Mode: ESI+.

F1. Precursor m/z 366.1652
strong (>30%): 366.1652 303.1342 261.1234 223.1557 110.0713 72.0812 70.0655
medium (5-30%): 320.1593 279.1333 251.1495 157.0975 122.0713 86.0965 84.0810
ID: Tentative composition C17H24N3O6+. Observed at 41 s.
Peak formulas, by exact mass: 70.0655 = C4H8N+ | 72.0812 = C4H10N+ | 84.0810 = C5H10N+ | 86.0965 = C5H12N+ | 110.0713 = C5H8N3+ | 122.0713 = C6H8N3+ | 157.0975 = C7H13N2O2+ | 223.1557 = C13H21NO2+• | 261.1234 = C14H17N2O3+ (C3H7NO3 lost) | 279.1333 = C14H19N2O4+ (C3H5NO2 lost) | 303.1342 = C16H19N2O4+ (CH5NO2 lost) | 320.1593 = C16H22N3O4+ (CH2O2 lost) | 366.1652 = C17H24N3O6+ precursor

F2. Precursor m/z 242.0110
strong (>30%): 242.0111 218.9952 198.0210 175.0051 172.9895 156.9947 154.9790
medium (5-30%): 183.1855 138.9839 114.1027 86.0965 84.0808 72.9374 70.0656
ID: Mass differences fit CO2 to 198.0210. Observed at 46 s.

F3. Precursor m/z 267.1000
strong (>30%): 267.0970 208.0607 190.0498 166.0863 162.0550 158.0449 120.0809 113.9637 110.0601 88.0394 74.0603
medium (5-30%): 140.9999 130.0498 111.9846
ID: Tentative formulas, best first: C9H19N2O5S+ (88% of fragment height). Top candidate: [M+H]+ of C9H18N2O5S. Assuming C9H19N2O5S+: main product ions: 166.0863 C9H12NO2+, 162.0550 C9H8NO2+, 158.0449 C6H8NO4+, 140.9999 C6H5O2S+, 130.0498 C5H8NO3+, 120.0809 C8H10N+, 113.9637 C3NO2S+, 111.9846 C4H2NOS+, 110.0601 C6H8NO+, 88.0394 C3H6NO2+, 74.0603 C3H8NO+. Observed at 60 s.

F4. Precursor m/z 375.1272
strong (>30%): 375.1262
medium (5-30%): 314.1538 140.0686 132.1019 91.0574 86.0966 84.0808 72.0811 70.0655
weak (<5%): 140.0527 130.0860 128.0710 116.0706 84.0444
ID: By mass alone: 128.0710 C6H10NO2+, 116.0706 C5H10NO2+, 86.0966 C5H12N+, 84.0808 C5H10N+, 84.0444 C4H6NO+, 72.0811 C4H10N+, 70.0655 C4H8N+. Observed at 44 s.

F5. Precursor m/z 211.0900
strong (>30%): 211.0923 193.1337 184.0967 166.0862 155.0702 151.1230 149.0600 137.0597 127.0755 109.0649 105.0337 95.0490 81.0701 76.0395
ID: By mass alone: 151.1230 C9H15N2+, 81.0701 C6H9+. Observed at 65 s.

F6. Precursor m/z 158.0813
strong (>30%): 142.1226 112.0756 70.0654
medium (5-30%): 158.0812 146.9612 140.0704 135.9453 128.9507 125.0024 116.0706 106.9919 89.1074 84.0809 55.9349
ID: [M+H]+ of C7H11NO3; best candidate, uncertain: N-acetylproline, CC(=O)N1CCCC1C(=O)O. Observed at 38 s.
Ranked candidates for C7H11NO3 [M+H]+: N-acetylproline, CC(=O)N1CCCC1C(=O)O 70% | not listed 30%
Peak formulas, by exact mass: 70.0654 = C4H8N+ (C3H4O3 lost) | 84.0809 = C5H10N+ (C2H2O3 lost) | 112.0756 = C6H10NO+ (CH2O2 lost) | 116.0706 = C5H10NO2+ (C2H2O lost) | 140.0704 = C7H10NO2+ (H2O lost) | 158.0812 = C7H12NO3+ precursor

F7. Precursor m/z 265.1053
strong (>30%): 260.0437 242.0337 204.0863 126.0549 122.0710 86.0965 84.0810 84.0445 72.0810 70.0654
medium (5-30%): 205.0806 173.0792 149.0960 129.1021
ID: By mass alone: 86.0965 C5H12N+, 84.0810 C5H10N+, 84.0445 C4H6NO+, 72.0810 C4H10N+, 70.0654 C4H8N+. Observed at 45 s.

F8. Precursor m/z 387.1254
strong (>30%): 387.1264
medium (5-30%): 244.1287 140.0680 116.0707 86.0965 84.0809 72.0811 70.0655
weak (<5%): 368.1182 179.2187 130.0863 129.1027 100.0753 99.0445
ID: By mass alone: 129.1027 C6H13N2O+, 116.0707 C5H10NO2+, 99.0445 C5H7O2+, 86.0965 C5H12N+, 84.0809 C5H10N+, 72.0811 C4H10N+, 70.0655 C4H8N+. Observed at 54 s.

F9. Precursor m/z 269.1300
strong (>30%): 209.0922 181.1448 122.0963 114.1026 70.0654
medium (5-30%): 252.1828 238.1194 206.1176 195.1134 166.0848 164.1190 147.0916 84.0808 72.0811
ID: By mass alone: 147.0916 C9H11N2+, 122.0963 C8H12N+, 84.0808 C5H10N+, 72.0811 C4H10N+, 70.0654 C4H8N+. Observed at 44 s.

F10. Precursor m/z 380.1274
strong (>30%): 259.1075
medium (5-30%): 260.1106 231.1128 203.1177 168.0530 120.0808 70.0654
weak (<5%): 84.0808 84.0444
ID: Tentative formulas, best first: C17H22N3O5S+ (100% of fragment height). Top candidate: [M+H]+ of C17H21N3O5S. Assuming C17H22N3O5S+: fragments: 259.1075 C14H15N2O3+, 231.1128 C13H15N2O2+, 203.1177 C12H15N2O+, 120.0808 C8H10N+, 84.0808 C5H10N+, 84.0444 C4H6NO+, 70.0654 C4H8N+. Observed at 44 s.

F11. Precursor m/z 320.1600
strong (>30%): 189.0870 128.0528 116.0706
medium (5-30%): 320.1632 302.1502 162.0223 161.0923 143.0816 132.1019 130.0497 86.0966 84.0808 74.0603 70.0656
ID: Mass differences fit H2O to 302.1502. By mass alone: 130.0497 C5H8NO3+, 116.0706 C5H10NO2+, 86.0966 C5H12N+, 84.0808 C5H10N+, 74.0603 C3H8NO+, 70.0656 C4H8N+. Observed at 45 s.

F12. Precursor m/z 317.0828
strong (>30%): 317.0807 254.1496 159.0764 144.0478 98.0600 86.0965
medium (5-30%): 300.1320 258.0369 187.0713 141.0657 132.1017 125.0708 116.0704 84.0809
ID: By mass alone: 116.0704 C5H10NO2+, 86.0965 C5H12N+, 84.0809 C5H10N+. Observed at 57 s.

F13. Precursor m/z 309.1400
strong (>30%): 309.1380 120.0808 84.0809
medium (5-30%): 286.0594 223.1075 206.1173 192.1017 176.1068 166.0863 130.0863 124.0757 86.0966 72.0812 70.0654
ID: By mass alone: 120.0808 C8H10N+, 86.0966 C5H12N+, 84.0809 C5H10N+, 72.0812 C4H10N+, 70.0654 C4H8N+. Observed at 66 s.

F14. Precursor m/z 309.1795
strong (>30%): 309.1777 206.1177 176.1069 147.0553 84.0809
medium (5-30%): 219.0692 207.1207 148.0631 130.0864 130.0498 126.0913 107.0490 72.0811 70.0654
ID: Tentative formulas, best first: C16H25N2O4+ (91% of fragment height). Top candidate: [M+H]+ of C16H24N2O4. Assuming C16H25N2O4+: peaks explained: 206.1177 C12H16NO2+, 176.1069 C11H14NO+, 147.0553 C8H7N2O+, 130.0864 C6H12NO2+, 130.0498 C5H8NO3+, 126.0913 C7H12NO+, 107.0490 C7H7O+, 84.0809 C5H10N+, 72.0811 C4H10N+, 70.0654 C4H8N+. Observed at 56 s.

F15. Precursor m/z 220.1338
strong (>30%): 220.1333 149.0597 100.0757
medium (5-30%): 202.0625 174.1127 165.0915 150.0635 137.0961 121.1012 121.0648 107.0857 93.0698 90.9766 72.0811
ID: Ion C13H18NO2+, likely [M+H]+ of C13H17NO2; structure open. Observed at 52 s.
Peak formulas, by exact mass: 72.0811 = C4H10N+ (C9H8O2 lost) | 93.0698 = C7H9+ (C6H9NO2 lost) | 100.0757 = C5H10NO+ (C8H8O lost) | 107.0857 = C8H11+ (C5H7NO2 lost) | 121.0648 = C8H9O+ (C5H9NO lost) | 137.0961 = C9H13O+ (C4H5NO lost) | 149.0597 = C9H9O2+ (C4H9N lost) | 165.0915 = C10H13O2+ (C3H5N lost) | 220.1333 = C13H18NO2+ precursor

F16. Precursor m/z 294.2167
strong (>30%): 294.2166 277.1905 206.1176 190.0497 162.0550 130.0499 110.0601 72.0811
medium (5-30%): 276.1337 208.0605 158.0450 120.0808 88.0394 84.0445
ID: Tentative composition C14H29N3NaO2+. Another ion of the same compound would help confirm this. Observed at 54 s.

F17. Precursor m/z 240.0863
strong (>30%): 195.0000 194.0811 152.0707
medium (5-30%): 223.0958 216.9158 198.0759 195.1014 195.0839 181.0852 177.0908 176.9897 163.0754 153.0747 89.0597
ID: Ion C11H14NO5+, likely [M+H]+ of C11H13NO5; structure open. Observed at 64 s.
Peak formulas, by exact mass: 89.0597 = C4H9O2+ (C7H5NO3 lost) | 152.0707 = C8H10NO2+ (C3H4O3 lost) | 163.0754 = C10H11O2+ (CH3NO3 lost) | 181.0852 = C10H13O3+ (CHNO2 lost) | 194.0811 = C10H12NO3+ (CH2O2 lost) | 198.0759 = C9H12NO4+ (C2H2O lost)

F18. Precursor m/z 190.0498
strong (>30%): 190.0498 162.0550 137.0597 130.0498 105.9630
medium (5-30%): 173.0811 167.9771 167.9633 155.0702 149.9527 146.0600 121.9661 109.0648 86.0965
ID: Composition C10H8NO3+; not identified further. This scan alone may not settle the call. Much of the strong signal is not assigned to this ion. Observed at 44 s.

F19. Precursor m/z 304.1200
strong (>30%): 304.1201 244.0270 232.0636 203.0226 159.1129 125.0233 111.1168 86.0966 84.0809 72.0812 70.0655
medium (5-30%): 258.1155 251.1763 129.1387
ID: Mass differences fit CH2O2 to 258.1155. By mass alone: 111.1168 C8H15+, 86.0966 C5H12N+, 84.0809 C5H10N+, 72.0812 C4H10N+, 70.0655 C4H8N+. Observed at 47 s.

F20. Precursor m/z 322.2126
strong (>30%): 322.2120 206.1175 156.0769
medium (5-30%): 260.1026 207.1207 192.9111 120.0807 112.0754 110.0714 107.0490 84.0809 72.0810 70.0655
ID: By mass alone: 120.0807 C8H10N+, 84.0809 C5H10N+, 72.0810 C4H10N+, 70.0655 C4H8N+. Tentative formulas, best first: C17H28N3O3+ (83% of fragment height). Observed at 65 s.

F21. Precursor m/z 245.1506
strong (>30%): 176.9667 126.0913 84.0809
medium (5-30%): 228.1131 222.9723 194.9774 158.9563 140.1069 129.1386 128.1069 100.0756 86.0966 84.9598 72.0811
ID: Tentative composition C11H21N2O4+. This scan alone may not settle the call. Much of the strong signal is not assigned to this ion. Observed at 47 s.

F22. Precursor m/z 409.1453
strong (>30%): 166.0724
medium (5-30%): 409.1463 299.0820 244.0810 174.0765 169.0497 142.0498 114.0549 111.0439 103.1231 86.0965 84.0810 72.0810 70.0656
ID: By mass alone: 142.0498 C6H8NO3+, 114.0549 C5H8NO2+, 103.1231 C5H15N2+, 86.0965 C5H12N+, 84.0810 C5H10N+, 72.0810 C4H10N+, 70.0656 C4H8N+. Observed at 49 s.

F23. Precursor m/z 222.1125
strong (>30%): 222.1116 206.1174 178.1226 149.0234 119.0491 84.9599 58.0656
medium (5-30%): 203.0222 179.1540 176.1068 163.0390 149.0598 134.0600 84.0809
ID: Ion C12H16NO3+, likely [M+H]+ of C12H15NO3; structure open. Observed at 44 s.
Peak formulas, by exact mass: 58.0656 = C3H8N+ (C9H8O3 lost) | 84.0809 = C5H10N+ (C7H6O3 lost) | 119.0491 = C8H7O+ (C4H9NO2 lost) | 134.0600 = C8H8NO+ (C4H8O2 lost) | 149.0234 = C8H5O3+ (C4H11N lost) | 149.0598 = C9H9O2+ (C3H7NO lost) | 163.0390 = C9H7O3+ (C3H9N lost) | 176.1068 = C11H14NO+ (CH2O2 lost) | 178.1226 = C11H16NO+ (CO2 lost) | 222.1116 = C12H16NO3+ precursor

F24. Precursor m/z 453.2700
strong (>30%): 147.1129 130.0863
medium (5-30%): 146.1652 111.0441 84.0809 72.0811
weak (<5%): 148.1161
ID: By mass alone: 146.1652 C7H20N3+, 84.0809 C5H10N+, 72.0811 C4H10N+. Tentative formulas, best first: C22H37N4O6+ (88% of fragment height). Observed at 54 s.

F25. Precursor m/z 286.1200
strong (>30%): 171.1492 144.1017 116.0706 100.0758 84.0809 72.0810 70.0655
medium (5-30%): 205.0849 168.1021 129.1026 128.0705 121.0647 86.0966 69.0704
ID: By mass alone: 129.1026 C6H13N2O+, 116.0706 C5H10NO2+, 86.0966 C5H12N+, 84.0809 C5H10N+, 72.0810 C4H10N+, 70.0655 C4H8N+, 69.0704 C5H9+. Observed at 46 s.

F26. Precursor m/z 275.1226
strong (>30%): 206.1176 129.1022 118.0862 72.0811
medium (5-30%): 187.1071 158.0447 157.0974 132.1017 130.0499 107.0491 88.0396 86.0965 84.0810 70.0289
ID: Tentative composition C11H19N2O6+. Class: Carboxylic acids and derivatives. Observed at 50 s.
Peak formulas, by exact mass: 70.0289 = C3H4NO+ | 72.0811 = C4H10N+ | 84.0810 = C5H10N+ (C6H9NO6 lost) | 86.0965 = C5H12N+ (C6H7NO6 lost) | 88.0396 = C3H6NO2+ (C8H13NO4 lost) | 107.0491 = C7H7O+ (C4H12N2O5 lost) | 118.0862 = C5H12NO2+ (C6H7NO4 lost) | 129.1022 = C6H13N2O+ (C5H6O5 lost) | 130.0499 = C5H8NO3+ (C6H11NO3 lost) | 132.1017 = C6H14NO2+ (C5H5NO4 lost) | 157.0974 = C7H13N2O2+ (C4H6O4 lost) | 158.0447 = C6H8NO4+ (C5H11NO2 lost) | 187.1071 = C8H15N2O3+ (C3H4O3 lost)

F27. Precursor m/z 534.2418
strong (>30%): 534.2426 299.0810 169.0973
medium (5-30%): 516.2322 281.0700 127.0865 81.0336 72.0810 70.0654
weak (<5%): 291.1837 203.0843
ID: Mass differences fit H2O to 516.2322. By mass alone: 72.0810 C4H10N+, 70.0654 C4H8N+. Tentative formulas, best first: C30H36N3O4S+ (92% of fragment height). Observed at 53 s.

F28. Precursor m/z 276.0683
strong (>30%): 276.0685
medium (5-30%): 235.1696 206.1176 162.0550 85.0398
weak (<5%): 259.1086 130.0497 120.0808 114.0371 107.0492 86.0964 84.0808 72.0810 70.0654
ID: By mass alone: 130.0497 C5H8NO3+, 120.0808 C8H10N+, 72.0810 C4H10N+, 70.0654 C4H8N+. Observed at 63 s.

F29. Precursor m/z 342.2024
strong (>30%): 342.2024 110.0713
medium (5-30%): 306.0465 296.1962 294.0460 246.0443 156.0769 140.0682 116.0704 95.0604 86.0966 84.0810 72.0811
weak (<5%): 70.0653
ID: Ion C16H28N3O5+, likely [M+H]+ of C16H27N3O5; structure open. Observed at 42 s.
Ranked candidates for C16H27N3O5 [M+H]+: O=C(CC(O)CCCCCCCO)NC(Cc1cnc[nH]1)C(=O)O (in silico) 17% | not listed 83%
Peak formulas, by exact mass: 70.0653 = C4H8N+ | 72.0811 = C4H10N+ | 84.0810 = C5H10N+ | 86.0966 = C5H12N+ | 95.0604 = C5H7N2+ | 110.0713 = C5H8N3+ | 116.0704 = C5H10NO2+ | 156.0769 = C6H10N3O2+ (C10H18O3 lost) | 296.1962 = C15H26N3O3+ (CH2O2 lost) | 342.2024 = C16H28N3O5+ precursor

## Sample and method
Sample origin: Rattus norvegicus
Acquired on: Q Exactive
Preparation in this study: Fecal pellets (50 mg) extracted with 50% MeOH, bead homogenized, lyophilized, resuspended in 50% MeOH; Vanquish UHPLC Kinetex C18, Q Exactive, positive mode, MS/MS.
Run details: material: feces
Data set: ONR RatStudy
